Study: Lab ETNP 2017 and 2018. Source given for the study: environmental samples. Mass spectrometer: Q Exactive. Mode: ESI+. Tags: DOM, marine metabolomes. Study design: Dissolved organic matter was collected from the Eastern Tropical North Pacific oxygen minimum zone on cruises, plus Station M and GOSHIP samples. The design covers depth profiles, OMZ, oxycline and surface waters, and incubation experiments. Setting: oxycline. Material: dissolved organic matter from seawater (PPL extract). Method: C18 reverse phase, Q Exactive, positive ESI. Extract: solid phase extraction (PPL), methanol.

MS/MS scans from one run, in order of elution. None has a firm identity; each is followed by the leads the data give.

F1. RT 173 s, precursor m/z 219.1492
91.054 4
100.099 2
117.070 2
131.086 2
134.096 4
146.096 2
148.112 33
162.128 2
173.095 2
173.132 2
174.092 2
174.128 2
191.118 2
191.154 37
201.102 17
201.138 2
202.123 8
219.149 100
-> C13H19N2O+; most likely C13H18N2O as [M+H]+. No structure assigned. (p = 0.88).
Fragment ions: 219.149: precursor | 202.123: C13H16NO+ (NH3 lost) | 201.138: C13H17N2+ (H2O lost) | 191.154: C12H19N2+ (CO lost) | 191.118: C11H15N2O+ (C2H4 lost) | 174.128: C12H16N+ (CH3NO lost) | 174.092: C11H12NO+ (C2H7N lost) | 173.095: C12H13O+ (CH6N2 lost) | 162.128: C11H16N+ (C2H3NO lost) | 148.112: C10H14N+ (C3H5NO lost) | 146.096: C10H12N+ (C3H7NO lost) | 134.096: C9H12N+ (C4H7NO lost) | 131.086: C10H11+ (C3H8N2O lost) | 117.070: C9H9+ (C4H10N2O lost) | 91.054: C7H7+ (C6H12N2O lost)

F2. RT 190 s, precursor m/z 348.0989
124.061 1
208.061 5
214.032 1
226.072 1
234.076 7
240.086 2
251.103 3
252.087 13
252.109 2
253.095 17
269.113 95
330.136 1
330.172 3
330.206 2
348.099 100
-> C14H19N3NaO4S+; most likely C14H19N3O4S as [M+Na]+. No structure assigned. Another ion of the same compound would help confirm this. (p = 0.72).
Fragment ions: 348.099: precursor | 269.113: C13H16N3NaO2+• | 253.095: C13H14N2NaO2+ (CH5NO2S lost) | 208.061: C10H10NO4+ (C4H9N2NaS lost)

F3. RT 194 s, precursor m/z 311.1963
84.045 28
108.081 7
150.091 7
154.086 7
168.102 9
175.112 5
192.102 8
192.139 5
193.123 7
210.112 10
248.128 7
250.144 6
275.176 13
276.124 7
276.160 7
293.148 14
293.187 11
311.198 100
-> Tentative composition C16H27N2O4+. (p = 0.79).
Fragment ions: 311.198: precursor | 293.187: C16H25N2O3+ (H2O lost) | 276.160: C16H22NO3+ (H2O + NH3 lost) | 275.176: C16H23N2O2+ (2 H2O lost) | 250.144: C14H20NO3+ (C2H7NO lost) | 248.128: C14H18NO3+ (C2H9NO lost) | 210.112: C11H16NO3+ (C5H11NO lost) | 193.123: C12H17O2+ (C4H10N2O2 lost) | 192.139: C12H18NO+ (C4H9NO3 lost) | 192.102: C11H14NO2+ (C5H13NO2 lost) | 175.112: C12H15O+ (C4H12N2O3 lost) | 168.102: C9H14NO2+ (C7H13NO2 lost) | 154.086: C8H12NO2+ (C8H15NO2 lost) | 150.091: C9H12NO+ (C7H15NO3 lost) | 108.081: C7H10N+ | 84.045: C4H6NO+

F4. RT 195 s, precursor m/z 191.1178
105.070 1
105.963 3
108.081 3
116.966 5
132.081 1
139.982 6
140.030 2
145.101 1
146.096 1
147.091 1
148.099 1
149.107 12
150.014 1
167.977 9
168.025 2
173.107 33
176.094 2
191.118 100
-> Tentative composition C11H15N2O+. (p = 0.67).
Fragment ions: 191.118: precursor | 173.107: C11H13N2+ (H2O lost) | 149.107: C9H13N2+ (C2H2O lost) | 147.091: C9H11N2+ (C2H4O lost) | 146.096: C10H12N+ (CH3NO lost) | 132.081: C9H10N+ (C2H5NO lost) | 108.081: C7H10N+ (C4H5NO lost)

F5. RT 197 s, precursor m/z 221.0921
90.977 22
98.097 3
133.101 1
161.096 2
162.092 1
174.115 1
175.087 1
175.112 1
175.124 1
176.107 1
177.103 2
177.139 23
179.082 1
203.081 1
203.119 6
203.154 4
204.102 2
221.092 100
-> Tentative composition C11H13N2O3+. The call may need more than this one scan.

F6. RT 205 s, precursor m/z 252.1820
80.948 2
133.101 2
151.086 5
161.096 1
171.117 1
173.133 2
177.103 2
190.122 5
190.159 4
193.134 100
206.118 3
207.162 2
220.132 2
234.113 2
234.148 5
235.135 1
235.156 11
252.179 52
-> Losses from the precursor: NH3 to 235.156.

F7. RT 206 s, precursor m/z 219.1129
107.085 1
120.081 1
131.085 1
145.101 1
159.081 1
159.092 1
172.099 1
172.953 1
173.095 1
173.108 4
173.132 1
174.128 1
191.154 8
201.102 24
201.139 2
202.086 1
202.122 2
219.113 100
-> C12H15N2O2+; most likely C12H14N2O2 as [M+H]+. No structure assigned. (p = 0.81).
Fragment ions: 219.113: precursor | 202.086: C12H12NO2+ (NH3 lost) | 201.102: C12H13N2O+ (H2O lost) | 173.108: C11H13N2+ (CH2O2 lost) | 159.092: C10H11N2+ (C2H4O2 lost) | 159.081: C11H11O+ (CH4N2O lost)

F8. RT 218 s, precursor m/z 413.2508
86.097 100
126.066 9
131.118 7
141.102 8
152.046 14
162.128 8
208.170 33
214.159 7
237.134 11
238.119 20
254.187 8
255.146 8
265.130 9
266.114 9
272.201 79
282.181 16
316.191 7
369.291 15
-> By mass alone: 162.128 C11H16N+, 152.046 C6H6N3O2+, 141.102 C7H13N2O+, 131.118 C6H15N2O+, 126.066 C5H8N3O+, 86.097 C5H12N+. Commonly read as 86.097 (leucine or isoleucine immonium), though other structures fit.

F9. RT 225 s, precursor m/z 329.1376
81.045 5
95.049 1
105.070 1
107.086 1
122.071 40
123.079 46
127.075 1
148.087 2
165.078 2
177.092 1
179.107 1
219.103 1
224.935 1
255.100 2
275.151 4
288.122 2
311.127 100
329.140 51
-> Tentative composition C19H21O5+. May be an in-source fragment. (p = 0.65).
Fragment ions: 329.140: precursor | 311.127: C19H19O4+ (H2O lost)

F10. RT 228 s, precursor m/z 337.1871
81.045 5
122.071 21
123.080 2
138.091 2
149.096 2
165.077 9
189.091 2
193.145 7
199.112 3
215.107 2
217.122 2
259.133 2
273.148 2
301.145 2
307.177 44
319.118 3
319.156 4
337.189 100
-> Losses from the precursor: CH2O to 307.177. By mass alone: 149.096 C10H13O+, 123.080 C8H11O+, 122.071 C6H8N3+, 81.045 C4H5N2+. Candidate ion formulas, none certain: C16H25N4O4+ 0.36.

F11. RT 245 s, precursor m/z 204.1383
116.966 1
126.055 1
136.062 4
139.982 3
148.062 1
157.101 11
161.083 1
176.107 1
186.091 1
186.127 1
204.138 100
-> Tentative composition C13H18NO+. (p = 0.87).
Fragment ions: 204.138: precursor | 186.127: C13H16N+ (H2O lost) | 176.107: C11H14NO+ (C2H4 lost) | 157.101: C12H13+ (CH5NO lost)

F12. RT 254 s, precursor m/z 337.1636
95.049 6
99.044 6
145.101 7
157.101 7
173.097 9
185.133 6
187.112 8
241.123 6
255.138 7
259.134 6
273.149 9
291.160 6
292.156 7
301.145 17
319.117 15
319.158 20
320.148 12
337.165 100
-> C18H25O6+; most likely C18H24O6 as [M+H]+. No structure assigned. (p = 0.88).
Fragment ions: 337.165: precursor | 273.149: C17H21O3+ (CH2O2 + H2O lost) | 255.138: C17H19O2+ (CH6O4 lost) | 241.123: C16H17O2+ (C2H8O4 lost) | 187.112: C13H15O+ (C5H10O5 lost) | 185.133: C14H17+ (C4H8O6 lost) | 173.097: C12H13O+ (C6H12O5 lost) | 157.101: C12H13+ (C6H12O6 lost) | 145.101: C11H13+ (C7H12O6 lost) | 99.044: C5H7O2+ | 95.049: C6H7O+

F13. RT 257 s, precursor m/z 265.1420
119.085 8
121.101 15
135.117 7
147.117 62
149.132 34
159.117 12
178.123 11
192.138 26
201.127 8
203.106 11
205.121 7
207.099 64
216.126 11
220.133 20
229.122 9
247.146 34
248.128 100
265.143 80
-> Tentative composition C15H21O4+. The call may need more than this one scan. Much of the strong signal is not assigned to this ion.

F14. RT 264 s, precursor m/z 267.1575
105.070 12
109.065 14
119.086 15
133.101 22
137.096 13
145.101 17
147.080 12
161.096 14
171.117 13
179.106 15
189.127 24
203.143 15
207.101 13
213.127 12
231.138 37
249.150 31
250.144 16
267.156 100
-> By mass alone: 145.101 C11H13+, 137.096 C9H13O+, 133.101 C10H13+, 119.086 C9H11+, 109.065 C7H9O+, 105.070 C8H9+.

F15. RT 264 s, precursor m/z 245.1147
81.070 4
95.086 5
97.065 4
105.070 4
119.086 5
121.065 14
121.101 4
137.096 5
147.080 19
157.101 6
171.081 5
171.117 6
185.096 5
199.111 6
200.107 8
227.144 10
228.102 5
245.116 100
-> C13H18NaO3+; most likely C13H18O3 as [M+Na]+. No structure assigned. (p = 0.78).
Fragment ions: 245.116: precursor | 185.096: C13H13O+ (H5NaO2 lost) | 171.117: C13H15+ (H3NaO3 lost) | 171.081: C12H11O+ (CH7NaO2 lost) | 157.101: C12H13+ (CH5NaO3 lost) | 147.080: C10H11O+ (C3H7NaO2 lost) | 137.096: C9H13O+ (C4H5NaO2 lost) | 121.101: C9H13+ (C4H5NaO3 lost) | 121.065: C8H9O+ (C5H9NaO2 lost) | 119.086: C9H11+ (C4H7NaO3 lost) | 105.070: C8H9+ (C5H9NaO3 lost) | 97.065: C6H9O+ (C7H9NaO2 lost) | 95.086: C7H11+ (C6H7NaO3 lost) | 81.070: C6H9+ (C7H9NaO3 lost)

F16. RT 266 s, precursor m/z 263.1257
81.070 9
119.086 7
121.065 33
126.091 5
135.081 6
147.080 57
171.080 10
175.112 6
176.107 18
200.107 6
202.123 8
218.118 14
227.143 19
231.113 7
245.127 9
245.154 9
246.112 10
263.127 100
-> By mass alone: 135.081 C9H11O+, 126.091 C7H12NO+, 121.065 C8H9O+, 119.086 C9H11+, 81.070 C6H9+.

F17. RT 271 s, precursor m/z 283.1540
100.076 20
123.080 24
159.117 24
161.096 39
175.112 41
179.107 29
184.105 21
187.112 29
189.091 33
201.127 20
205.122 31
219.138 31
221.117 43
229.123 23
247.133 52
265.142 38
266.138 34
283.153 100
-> C15H23O5+; most likely C15H22O5 as [M+H]+. No structure assigned. (p = 0.77).
Fragment ions: 283.153: precursor | 247.133: C15H19O3+ (2 H2O lost) | 229.123: C15H17O2+ (3 H2O lost) | 221.117: C13H17O3+ (C2H6O2 lost) | 219.138: C14H19O2+ (CH2O2 + H2O lost) | 205.122: C13H17O2+ (C2H6O3 lost) | 201.127: C14H17O+ (CH6O4 lost) | 189.091: C12H13O2+ (C3H10O3 lost) | 187.112: C13H15O+ (C2H8O4 lost) | 179.107: C11H15O2+ (C4H8O3 lost) | 175.112: C12H15O+ (C3H8O4 lost) | 161.096: C11H13O+ (C4H10O4 lost) | 159.117: C12H15+ (C3H8O5 lost) | 123.080: C8H11O+ (C7H12O4 lost)
Chance of each structure for C15H22O5 [M+H]+: artemisinin, CC1CCC2C(C)C(=O)OC3OC4(C)CCC1C32OO4, p=0.15 | CCC1C(=O)OC2OC3(C)CCC4CCCC1C42OO3, p=0.08 | other, p=0.77

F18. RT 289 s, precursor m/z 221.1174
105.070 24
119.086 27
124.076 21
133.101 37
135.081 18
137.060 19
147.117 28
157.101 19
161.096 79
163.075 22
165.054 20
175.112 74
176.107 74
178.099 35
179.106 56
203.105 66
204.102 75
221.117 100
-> C13H17O3+; most likely C13H16O3 as [M+H]+. No structure assigned. (p = 0.72).
Fragment ions: 221.117: precursor | 179.106: C11H15O2+ (C2H2O lost) | 178.099: C11H14O2+• | 175.112: C12H15O+ (CH2O2 lost) | 165.054: C9H9O3+ (C4H8 lost) | 163.075: C10H11O2+ (C3H6O lost) | 161.096: C11H13O+ (C2H4O2 lost) | 157.101: C12H13+ (CH2O2 + H2O lost) | 147.117: C11H15+ (C2H2O3 lost) | 137.060: C8H9O2+ (C5H8O lost) | 135.081: C9H11O+ (C4H6O2 lost) | 133.101: C10H13+ (C3H4O3 lost) | 119.086: C9H11+ (C4H6O3 lost) | 105.070: C8H9+ (C5H8O3 lost)

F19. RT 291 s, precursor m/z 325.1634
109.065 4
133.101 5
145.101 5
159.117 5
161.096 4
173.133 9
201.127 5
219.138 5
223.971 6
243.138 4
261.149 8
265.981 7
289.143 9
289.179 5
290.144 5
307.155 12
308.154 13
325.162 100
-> Losses from the precursor: 2 H2O to 289.143, CH2O2 + H2O to 261.149, C6H12O6 to 145.101. By mass alone: 173.133 C13H17+, 159.117 C12H15+, 145.101 C11H13+, 133.101 C10H13+, 109.065 C7H9O+.

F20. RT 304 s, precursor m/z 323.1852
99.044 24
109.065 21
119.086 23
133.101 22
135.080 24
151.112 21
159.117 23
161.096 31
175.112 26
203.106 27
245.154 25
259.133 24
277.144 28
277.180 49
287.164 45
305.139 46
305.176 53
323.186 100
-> C18H27O5+; most likely C18H26O5 as [M+H]+. No structure assigned. (p = 0.83).
Fragment ions: 323.186: precursor | 305.176: C18H25O4+ (H2O lost) | 287.164: C18H23O3+ (2 H2O lost) | 277.180: C17H25O3+ (CH2O2 lost) | 277.144: C16H21O4+ (C2H6O lost) | 259.133: C16H19O3+ (C2H8O2 lost) | 245.154: C16H21O2+ (C2H6O3 lost) | 203.106: C13H15O2+ (C5H12O3 lost) | 175.112: C12H15O+ (C6H12O4 lost) | 161.096: C11H13O+ (C7H14O4 lost) | 159.117: C12H15+ (C6H12O5 lost) | 151.112: C10H15O+ (C8H12O4 lost) | 135.080: C9H11O+ (C9H16O4 lost) | 133.101: C10H13+ (C8H14O5 lost) | 119.086: C9H11+ | 109.065: C7H9O+ | 99.044: C5H7O2+
Chance of each structure for C18H26O5 [M+H]+: CC=CCC1C(=O)OC2OC3(C)CCC4C(C)CCC1C24OO3, p=0.17 | C=C1COC2OC3OC4(C)CCC5C(C)CCC(C12C)C35OO4, p=0.10 | other, p=0.73

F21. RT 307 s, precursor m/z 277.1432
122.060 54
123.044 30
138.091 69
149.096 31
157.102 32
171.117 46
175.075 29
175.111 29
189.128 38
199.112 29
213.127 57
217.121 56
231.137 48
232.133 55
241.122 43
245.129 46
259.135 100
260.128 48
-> Losses from the precursor: 2 H2O to 241.122, C2H4O2 to 217.121, CH2O2 + H2O to 213.127. By mass alone: 171.117 C13H15+, 157.102 C12H13+, 149.096 C10H13O+, 138.091 C8H12NO+, 123.044 C7H7O2+.

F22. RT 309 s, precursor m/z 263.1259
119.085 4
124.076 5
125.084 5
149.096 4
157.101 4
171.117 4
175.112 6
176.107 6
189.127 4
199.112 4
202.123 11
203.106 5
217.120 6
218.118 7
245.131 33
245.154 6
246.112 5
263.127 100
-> Losses from the precursor: CH2O2 to 217.120, C2H4O2 to 203.106. By mass alone: 157.101 C12H13+, 149.096 C10H13O+, 124.076 C7H10NO+, 119.085 C9H11+.

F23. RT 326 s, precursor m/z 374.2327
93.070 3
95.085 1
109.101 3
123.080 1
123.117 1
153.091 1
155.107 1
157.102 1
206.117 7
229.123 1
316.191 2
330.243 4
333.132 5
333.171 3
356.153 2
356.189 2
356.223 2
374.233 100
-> Losses from the precursor: H2O to 356.223, CO2 to 330.243. By mass alone: 155.107 C9H15O2+, 123.117 C9H15+, 123.080 C8H11O+, 109.101 C8H13+, 95.085 C7H11+, 93.070 C7H9+.

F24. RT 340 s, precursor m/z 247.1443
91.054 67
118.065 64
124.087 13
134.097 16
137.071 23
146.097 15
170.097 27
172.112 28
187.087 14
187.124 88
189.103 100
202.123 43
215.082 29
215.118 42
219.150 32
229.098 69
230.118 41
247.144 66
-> Tentative composition C14H19N2O2+. A better scan would help confirm this. (p = 0.70).
Fragment ions: 247.144: precursor | 230.118: C14H16NO2+ (NH3 lost) | 219.150: C13H19N2O+ (CO lost) | 215.118: C13H15N2O+ (CH4O lost) | 202.123: C13H16NO+ (CH3NO lost) | 189.103: C11H13N2O+ (C3H6O lost) | 187.124: C12H15N2+ (C2H4O2 lost) | 187.087: C11H11N2O+ (C3H8O lost) | 172.112: C12H14N+ (C2H5NO2 lost) | 170.097: C12H12N+ (C2H7NO2 lost) | 146.097: C10H12N+ (C4H7NO2 lost) | 137.071: C7H9N2O+ (C7H10O lost) | 134.097: C9H12N+ (C5H7NO2 lost) | 118.065: C8H8N+ (C6H11NO2 lost) | 91.054: C7H7+ (C7H12N2O2 lost)

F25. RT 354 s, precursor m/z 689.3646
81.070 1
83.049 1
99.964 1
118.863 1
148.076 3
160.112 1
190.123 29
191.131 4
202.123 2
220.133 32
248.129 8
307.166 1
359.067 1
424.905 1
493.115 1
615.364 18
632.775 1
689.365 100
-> Losses from the precursor: C2H2O3 to 615.364. Candidate ion formulas, none certain: C36H53N2O11+ 0.17.
